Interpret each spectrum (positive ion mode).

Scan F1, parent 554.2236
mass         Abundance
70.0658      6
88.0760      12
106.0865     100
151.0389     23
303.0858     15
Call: Fragments with one fitting formula: 151.0389 C8H7O3+, 106.0865 C4H12NO2+, 88.0760 C4H10NO+. Formula: undetermined. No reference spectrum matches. It comes off at 1.1 min.

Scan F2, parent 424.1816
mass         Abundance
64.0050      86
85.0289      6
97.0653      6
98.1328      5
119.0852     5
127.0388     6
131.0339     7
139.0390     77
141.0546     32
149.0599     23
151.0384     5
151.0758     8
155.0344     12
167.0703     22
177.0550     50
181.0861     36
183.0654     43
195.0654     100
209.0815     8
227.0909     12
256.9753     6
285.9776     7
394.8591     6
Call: Fragments with one fitting formula: 155.0344 C7H7O4+, 151.0758 C9H11O2+, 141.0546 C7H9O3+, 139.0390 C7H7O3+, 131.0339 C5H7O4+, 127.0388 C6H7O3+, 97.0653 C6H9O+, 85.0289 C4H5O2+. Formula: undetermined. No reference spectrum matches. It comes off at 1.3 min.

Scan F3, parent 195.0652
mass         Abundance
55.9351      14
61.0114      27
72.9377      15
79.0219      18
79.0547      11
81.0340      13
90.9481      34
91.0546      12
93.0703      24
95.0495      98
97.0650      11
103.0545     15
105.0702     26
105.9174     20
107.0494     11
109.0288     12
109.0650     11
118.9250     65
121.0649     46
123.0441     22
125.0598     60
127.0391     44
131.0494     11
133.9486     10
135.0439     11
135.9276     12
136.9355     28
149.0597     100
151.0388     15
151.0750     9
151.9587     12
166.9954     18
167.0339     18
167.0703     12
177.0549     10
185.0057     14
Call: Fragments with one fitting formula: 151.0388 C8H7O3+, 127.0391 C6H7O3+, 125.0598 C7H9O2+, 123.0441 C7H7O2+, 121.0649 C8H9O+, 109.0650 C7H9O+, 109.0288 C6H5O2+, 107.0494 C7H7O+, 105.0702 C8H9+, 103.0545 C8H7+, 97.0650 C6H9O+, 95.0495 C6H7O+, 93.0703 C7H9+, 91.0546 C7H7+, 81.0340 C5H5O+, 79.0547 C6H7+. Formula: undetermined. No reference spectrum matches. It comes off at 1.3 min.

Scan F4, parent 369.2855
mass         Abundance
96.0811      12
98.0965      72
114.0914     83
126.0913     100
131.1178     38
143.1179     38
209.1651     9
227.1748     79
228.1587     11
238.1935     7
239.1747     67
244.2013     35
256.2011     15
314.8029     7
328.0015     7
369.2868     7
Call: Fragments with one fitting formula: 143.1179 C7H15N2O+, 131.1178 C6H15N2O+, 126.0913 C7H12NO+, 114.0914 C6H12NO+, 98.0965 C6H12N+, 96.0811 C6H10N+. Formula: undetermined. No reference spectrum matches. It comes off at 1.2 min.

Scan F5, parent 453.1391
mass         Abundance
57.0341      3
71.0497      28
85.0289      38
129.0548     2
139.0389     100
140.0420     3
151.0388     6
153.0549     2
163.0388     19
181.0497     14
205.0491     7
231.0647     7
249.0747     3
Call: Fragments with one fitting formula: 151.0388 C8H7O3+, 139.0389 C7H7O3+, 85.0289 C4H5O2+, 71.0497 C4H7O+. Formula: undetermined. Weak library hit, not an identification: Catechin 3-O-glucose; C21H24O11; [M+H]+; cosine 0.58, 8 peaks. It comes off at 1.1 min.

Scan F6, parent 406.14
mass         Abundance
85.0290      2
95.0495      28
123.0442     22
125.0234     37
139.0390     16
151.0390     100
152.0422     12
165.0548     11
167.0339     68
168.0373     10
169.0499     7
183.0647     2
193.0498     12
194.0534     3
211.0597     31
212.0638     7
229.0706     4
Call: Fragments with one fitting formula: 169.0499 C8H9O4+, 139.0390 C7H7O3+, 125.0234 C6H5O3+, 123.0442 C7H7O2+, 95.0495 C6H7O+. Formula: undetermined. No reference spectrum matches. It comes off at 1.3 min.

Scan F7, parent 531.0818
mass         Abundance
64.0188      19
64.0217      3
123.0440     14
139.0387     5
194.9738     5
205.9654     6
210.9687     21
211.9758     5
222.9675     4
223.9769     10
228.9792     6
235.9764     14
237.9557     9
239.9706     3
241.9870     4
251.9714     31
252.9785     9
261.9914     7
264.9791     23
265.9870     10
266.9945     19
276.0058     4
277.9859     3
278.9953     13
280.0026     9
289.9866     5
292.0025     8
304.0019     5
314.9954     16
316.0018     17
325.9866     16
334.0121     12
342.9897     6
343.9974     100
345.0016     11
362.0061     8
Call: Fragments with one fitting formula: 139.0387 C7H7O3+, 123.0440 C7H7O2+, 64.0188 C4H2N+. Formula: undetermined. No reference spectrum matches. It comes off at 1.4 min.

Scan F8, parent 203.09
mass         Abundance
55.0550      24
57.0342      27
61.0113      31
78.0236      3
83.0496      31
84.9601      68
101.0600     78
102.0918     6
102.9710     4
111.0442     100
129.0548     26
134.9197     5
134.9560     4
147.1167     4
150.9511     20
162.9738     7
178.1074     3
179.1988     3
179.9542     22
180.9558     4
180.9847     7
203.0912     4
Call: Fragments with one fitting formula: 129.0548 C6H9O3+, 111.0442 C6H7O2+, 101.0600 C5H9O2+, 83.0496 C5H7O+. Formula: undetermined. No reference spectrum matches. It comes off at 1.1 min.

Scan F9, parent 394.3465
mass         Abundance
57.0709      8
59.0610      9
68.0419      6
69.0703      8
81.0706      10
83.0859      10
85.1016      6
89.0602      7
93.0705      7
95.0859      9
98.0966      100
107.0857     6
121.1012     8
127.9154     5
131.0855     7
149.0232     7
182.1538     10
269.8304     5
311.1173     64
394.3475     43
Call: Fragments with one fitting formula: 149.0232 C8H5O3+, 131.0855 C10H11+, 121.1012 C9H13+, 107.0857 C8H11+, 98.0966 C6H12N+, 95.0859 C7H11+, 93.0705 C7H9+, 89.0602 C4H9O2+, 85.1016 C6H13+, 83.0859 C6H11+, 69.0703 C5H9+. Formula: undetermined. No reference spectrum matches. It comes off at 0.8 min.

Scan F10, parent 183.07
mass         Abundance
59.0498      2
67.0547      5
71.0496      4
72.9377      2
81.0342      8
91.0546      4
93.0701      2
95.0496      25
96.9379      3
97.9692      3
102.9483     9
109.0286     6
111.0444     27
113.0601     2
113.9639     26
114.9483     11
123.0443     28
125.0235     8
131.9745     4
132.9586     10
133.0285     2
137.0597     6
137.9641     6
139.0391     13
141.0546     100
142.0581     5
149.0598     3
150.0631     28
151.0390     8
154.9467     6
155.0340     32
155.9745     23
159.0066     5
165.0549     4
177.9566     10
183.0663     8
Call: Fragments with one fitting formula: 67.0547 C5H7+. Formula: undetermined. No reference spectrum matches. It comes off at 1.3 min.

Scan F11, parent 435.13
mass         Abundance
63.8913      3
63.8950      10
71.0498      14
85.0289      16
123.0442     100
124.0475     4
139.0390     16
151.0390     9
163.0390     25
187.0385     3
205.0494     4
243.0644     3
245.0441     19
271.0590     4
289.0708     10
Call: Fragments with one fitting formula: 151.0390 C8H7O3+, 139.0390 C7H7O3+, 123.0442 C7H7O2+, 85.0289 C4H5O2+, 71.0498 C4H7O+. Formula: undetermined. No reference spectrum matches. It comes off at 1.4 min.

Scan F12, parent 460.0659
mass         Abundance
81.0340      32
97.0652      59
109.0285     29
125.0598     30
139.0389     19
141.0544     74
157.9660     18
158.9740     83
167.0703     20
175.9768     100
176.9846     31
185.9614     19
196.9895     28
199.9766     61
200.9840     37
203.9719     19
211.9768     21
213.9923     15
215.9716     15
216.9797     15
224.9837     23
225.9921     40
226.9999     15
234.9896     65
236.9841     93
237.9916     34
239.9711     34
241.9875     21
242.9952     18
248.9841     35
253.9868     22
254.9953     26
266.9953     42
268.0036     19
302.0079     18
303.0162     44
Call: Fragments with one fitting formula: 141.0544 C7H9O3+, 139.0389 C7H7O3+, 125.0598 C7H9O2+, 109.0285 C6H5O2+, 97.0652 C6H9O+, 81.0340 C5H5O+. Formula: undetermined. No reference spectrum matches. It comes off at 1.3 min.

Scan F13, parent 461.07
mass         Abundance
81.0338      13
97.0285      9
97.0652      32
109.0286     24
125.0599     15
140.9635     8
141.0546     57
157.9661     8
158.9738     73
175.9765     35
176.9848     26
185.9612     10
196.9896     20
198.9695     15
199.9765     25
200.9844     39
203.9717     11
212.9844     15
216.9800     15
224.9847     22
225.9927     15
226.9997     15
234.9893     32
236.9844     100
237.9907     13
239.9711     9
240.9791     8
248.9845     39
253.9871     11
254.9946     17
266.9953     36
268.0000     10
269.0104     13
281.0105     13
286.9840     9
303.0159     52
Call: Fragments with one fitting formula: 141.0546 C7H9O3+, 125.0599 C7H9O2+, 109.0286 C6H5O2+, 97.0652 C6H9O+, 97.0285 C5H5O2+, 81.0338 C5H5O+. Formula: undetermined. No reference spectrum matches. It comes off at 1.3 min.

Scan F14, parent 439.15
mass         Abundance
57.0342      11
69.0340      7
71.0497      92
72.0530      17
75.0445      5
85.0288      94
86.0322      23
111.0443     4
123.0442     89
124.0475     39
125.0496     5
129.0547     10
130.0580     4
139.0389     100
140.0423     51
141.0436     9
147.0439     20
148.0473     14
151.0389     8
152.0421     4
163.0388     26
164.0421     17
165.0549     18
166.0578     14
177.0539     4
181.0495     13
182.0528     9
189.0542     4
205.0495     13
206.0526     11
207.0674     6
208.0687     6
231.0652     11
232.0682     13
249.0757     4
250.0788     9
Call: Fragments with one fitting formula: 151.0389 C8H7O3+, 139.0389 C7H7O3+, 129.0547 C6H9O3+, 123.0442 C7H7O2+, 85.0288 C4H5O2+, 71.0497 C4H7O+, 69.0340 C4H5O+. Formula: undetermined. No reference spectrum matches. It comes off at 1.4 min.

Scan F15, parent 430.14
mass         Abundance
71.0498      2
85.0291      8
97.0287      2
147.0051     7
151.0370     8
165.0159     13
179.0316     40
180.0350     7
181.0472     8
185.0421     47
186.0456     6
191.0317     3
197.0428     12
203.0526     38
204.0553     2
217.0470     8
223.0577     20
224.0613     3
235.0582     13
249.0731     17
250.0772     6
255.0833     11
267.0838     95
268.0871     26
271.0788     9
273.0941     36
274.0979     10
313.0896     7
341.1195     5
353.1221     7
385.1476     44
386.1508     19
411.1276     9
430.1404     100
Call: Ion formula probably C17H26NaO11+. What was isolated is the M+1 isotope of that ion. Confidence 0.79. It comes off at 1.3 min.

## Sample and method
Source: Euphorbiaceae
MS platform: Q-Exactive Plus
Preparation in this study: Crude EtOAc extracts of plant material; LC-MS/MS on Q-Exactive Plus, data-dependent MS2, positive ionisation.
Extract: ethyl acetate
Setting: New Caledonia
Material: plant crude extract
Method: Q-Exactive Plus, ddMS2, positive mode
Project: New Caledonian Euphorbiaceae part2
MassIVE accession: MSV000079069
